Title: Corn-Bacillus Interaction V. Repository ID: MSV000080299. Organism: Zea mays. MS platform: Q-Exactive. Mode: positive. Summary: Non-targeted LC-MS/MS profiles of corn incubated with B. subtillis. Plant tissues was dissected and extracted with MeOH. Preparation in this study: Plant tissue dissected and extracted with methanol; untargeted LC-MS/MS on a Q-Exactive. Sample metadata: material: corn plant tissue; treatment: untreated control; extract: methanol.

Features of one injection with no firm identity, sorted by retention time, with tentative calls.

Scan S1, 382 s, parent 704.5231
81.0701 297 "C6H9+"
83.0857 115 "C6H11+"
85.1013 97 "C6H13+"
93.0700 62 "C7H9+"
95.0856 315 "C7H11+"
97.1013 74 "C7H13+"
109.1013 172 "C8H13+"
121.1013 51 "C9H13+"
123.1169 97 "C9H15+"
169.0262 121 "C4H10O5P+"
239.2372 50 "C16H31O+"
575.5038 999 "C37H67O4+"
576.5073 491
577.5115 88
Annotation: Likely formula C38H71O8P ([M+NH4]+, ion C38H75NO8P+). Estimated probability 0.97.
Possible structures for C38H71O8P [M+NH4]+ (probability): CCCCCC=CCC=CCCCCCCCC(=O)OC(COC(=O)CCCCCCCCCCCCCCC)COP(=O)(O)OC (0.30) | CCCCCC=CCC=CCCCCCCCC(=O)OCC(COP(=O)(O)OC)OC(=O)CCCCCCCCCCCCCCC (in silico) (0.04) | none of these (0.66)

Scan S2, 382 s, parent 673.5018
81.0702 29 "C6H9+"
83.0859 27 "C6H11+"
95.0856 33 "C7H11+"
109.1024 13
121.1025 16
149.1345 14
335.1823 16 "C17H28NaO5+"
335.2191 291 "C18H32NaO4+"
336.2220 56
339.2899 40 "C21H39O3+"
391.2458 116
392.2490 23
613.4968 14
673.5018 999 "C39H70NaO7+ precursor"
Annotation: Ion formula probably C39H70NaO7+.

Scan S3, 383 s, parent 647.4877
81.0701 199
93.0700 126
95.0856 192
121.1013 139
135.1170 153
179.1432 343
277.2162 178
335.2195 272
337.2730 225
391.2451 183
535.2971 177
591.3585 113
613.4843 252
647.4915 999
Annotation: By mass alone: 135.1170 C10H15+, 121.1013 C9H13+, 95.0856 C7H11+, 93.0700 C7H9+, 81.0701 C6H9+.

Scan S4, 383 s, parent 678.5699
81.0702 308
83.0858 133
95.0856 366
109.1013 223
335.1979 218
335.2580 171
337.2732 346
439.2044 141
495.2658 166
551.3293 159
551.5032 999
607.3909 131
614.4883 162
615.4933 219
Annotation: By mass alone: 109.1013 C8H13+, 95.0856 C7H11+, 83.0858 C6H11+, 81.0702 C6H9+.

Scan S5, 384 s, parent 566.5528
81.0701 191 "C6H9+"
95.0856 219 "C7H11+"
107.0855 116 "C8H11+"
109.1012 132 "C8H13+"
119.0856 168 "C9H11+"
133.1013 125 "C10H13+"
145.1014 145 "C11H13+"
266.2840 343 "C18H36N+"
282.2781 172 "C18H36NO+"
284.2945 522 "C18H38NO+"
285.2981 121
310.3152 115
548.5404 999 "C36H70NO2+"
549.5436 487
Annotation: Tentatively the lipid Cer 36:1;O2 (C36H71NO3, [M+H]+). Estimated probability 0.54.

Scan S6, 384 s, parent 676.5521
81.0701 293 "C6H9+"
93.0700 224 "C7H9+"
95.0856 270 "C7H11+"
107.0857 188 "C8H11+"
121.1013 173 "C9H13+"
135.1169 291 "C10H15+"
179.1432 795 "C12H19O+"
277.2160 568 "C18H29O2+"
278.2200 154
337.2739 852 "C21H37O3+"
338.2776 218
351.2538 279 "C21H35O4+"
613.4829 999 "C39H65O5+"
614.4863 511
Annotation: Ion formula probably C41H74NO6+.

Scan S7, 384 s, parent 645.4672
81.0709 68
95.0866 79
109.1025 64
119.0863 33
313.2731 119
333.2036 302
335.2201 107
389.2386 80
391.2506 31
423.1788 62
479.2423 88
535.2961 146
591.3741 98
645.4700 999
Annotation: Ion formula probably C37H66NaO7+. This scan alone may not settle the call.

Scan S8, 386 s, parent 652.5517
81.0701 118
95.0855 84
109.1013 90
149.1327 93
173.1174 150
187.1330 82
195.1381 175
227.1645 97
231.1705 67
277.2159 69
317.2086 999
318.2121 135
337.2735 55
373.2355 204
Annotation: Ion formula probably C39H74NO6+. This scan alone may not settle the call.

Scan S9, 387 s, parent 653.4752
81.0701 38 "C6H9+"
93.0698 16 "C7H9+"
95.0855 25 "C7H11+"
109.1013 18 "C8H13+"
231.1703 27
317.2087 379 "C18H30NaO3+"
318.2121 69
337.2737 21 "C21H37O3+"
373.2354 69
374.2378 17
653.4756 999 "C39H66NaO6+ precursor"
Annotation: Likely formula C39H66O6 ([M+Na]+, ion C39H66NaO6+). Estimated probability 0.74.

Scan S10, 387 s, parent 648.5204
79.0545 179 "C6H7+"
81.0701 466 "C6H9+"
93.0700 271 "C7H9+"
95.0857 336 "C7H11+"
107.0857 218 "C8H11+"
109.1013 243 "C8H13+"
133.1013 220 "C10H13+"
151.1120 379 "C10H15O+"
277.2161 999 "C18H29O2+"
278.2198 195
337.2735 708 "C21H37O3+"
351.2535 275 "C21H35O4+"
613.4832 816 "C39H65O5+"
614.4864 510
Annotation: Ion formula probably C39H70NO6+.

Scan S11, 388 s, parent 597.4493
79.0551 10 "C6H7+"
81.0701 37 "C6H9+"
83.0864 11 "C6H11+"
93.0700 12 "C7H9+"
95.0856 26 "C7H11+"
107.0865 13 "C8H11+"
109.1013 13 "C8H13+"
119.0870 10
121.1026 11
317.1735 11
317.2087 241 "C18H30NaO3+"
318.2117 48
497.3596 14 "C30H50NaO4+"
597.4494 999 "C36H62NaO5+ precursor"
Annotation: Ion formula probably C36H62NaO5+. Estimated probability 0.51.
Possible structures for C36H62O5 [M+Na]+ (probability): CCCCCC=CCC=CCCCCCCCC(=O)OOOC(=O)CCCCCCCC=CCC=CCCCCC (0.18) | CCC=CCC=CCC(O)CCCCCCCCC(=O)OC(CC=CCC=CCC)CCCCCCCCC(=O)O (0.05) | none of these (0.77)

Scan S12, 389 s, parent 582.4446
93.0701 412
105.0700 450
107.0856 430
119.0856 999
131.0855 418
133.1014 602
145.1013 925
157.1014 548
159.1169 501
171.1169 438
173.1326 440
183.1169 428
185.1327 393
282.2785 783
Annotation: By mass alone: 173.1326 C13H17+, 171.1169 C13H15+, 159.1169 C12H15+, 157.1014 C12H13+, 145.1013 C11H13+, 133.1014 C10H13+, 131.0855 C10H11+, 119.0856 C9H11+, 107.0856 C8H11+, 105.0700 C8H9+, 93.0701 C7H9+.

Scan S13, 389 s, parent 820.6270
80.0555 19
81.0709 20 "C6H9+"
89.0605 18
95.0868 18
102.0679 29
109.1025 16
117.0911 26 "C6H13O2+"
133.0874 18
146.0958 18 "C10H12N+"
262.2530 25 "C18H32N+"
283.1213 16 "C17H17NO3+•"
283.2626 77 "C18H35O2+"
482.3120 34
820.6282 999 "C46H87NNaO9+ precursor"
Annotation: Tentatively the lipid HexCer 40:2;O3 (C46H87NO9, [M+Na]+). Estimated probability 0.50.

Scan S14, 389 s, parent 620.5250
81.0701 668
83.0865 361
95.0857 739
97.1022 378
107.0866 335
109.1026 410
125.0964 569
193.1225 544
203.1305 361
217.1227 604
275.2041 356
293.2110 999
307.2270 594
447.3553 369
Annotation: By mass alone: 125.0964 C8H13O+, 95.0857 C7H11+, 83.0865 C6H11+, 81.0701 C6H9+.

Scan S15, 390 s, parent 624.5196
81.0702 514 "C6H9+"
93.0700 409 "C7H9+"
95.0856 330 "C7H11+"
109.1014 327 "C8H13+"
121.1013 251 "C9H13+"
135.1169 280 "C10H15+"
149.1327 621 "C11H17+"
159.1173 368 "C12H15+"
173.1175 313 "C9H17O3+"
177.1276 270 "C12H17O+"
195.1380 999 "C12H19O2+"
227.1645 528 "C13H23O3+"
277.2159 974 "C18H29O2+"
309.2421 719 "C19H33O3+"
Annotation: Likely formula C37H66O6 ([M+NH4]+, ion C37H70NO6+). Estimated probability 0.80.
